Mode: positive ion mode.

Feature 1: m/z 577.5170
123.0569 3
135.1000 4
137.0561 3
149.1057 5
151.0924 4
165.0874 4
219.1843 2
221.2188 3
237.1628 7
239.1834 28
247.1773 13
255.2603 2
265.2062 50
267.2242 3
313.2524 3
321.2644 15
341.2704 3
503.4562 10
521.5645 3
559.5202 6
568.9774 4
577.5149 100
Composition C37H69O4+; not identified further. A better scan would help confirm this. Some main peaks are unassigned, so the spectrum may be mixed. Elutes at 64.1 min.

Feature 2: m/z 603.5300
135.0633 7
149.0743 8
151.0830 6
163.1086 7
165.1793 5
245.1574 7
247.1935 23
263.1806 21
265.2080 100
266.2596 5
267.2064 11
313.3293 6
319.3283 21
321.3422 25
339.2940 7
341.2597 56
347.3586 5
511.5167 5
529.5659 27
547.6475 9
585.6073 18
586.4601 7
Best ion formula, uncertain: C39H71O4+. A better scan would help confirm this. Some main peaks are unassigned, so the spectrum may be mixed. Elutes at 64.1 min.

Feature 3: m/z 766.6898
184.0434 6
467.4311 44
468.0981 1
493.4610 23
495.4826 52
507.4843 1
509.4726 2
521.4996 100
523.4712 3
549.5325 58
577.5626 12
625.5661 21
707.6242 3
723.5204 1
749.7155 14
Best ion formula, uncertain: C47H92NO6+. A better scan would help confirm this. Elutes at 64.3 min.

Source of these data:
Organism or sample type: Homo sapiens
Mass spectrometer: LTQ Orbitrap Velos
Preparation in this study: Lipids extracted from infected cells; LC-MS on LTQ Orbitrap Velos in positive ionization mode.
Strain: 2B4
Dose: MOI 5
Material: cells
Time: 36 h post-infection
Method: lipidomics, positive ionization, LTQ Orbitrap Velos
Treatment: icSARS-CoV delta ORF6 mutant infection
Study: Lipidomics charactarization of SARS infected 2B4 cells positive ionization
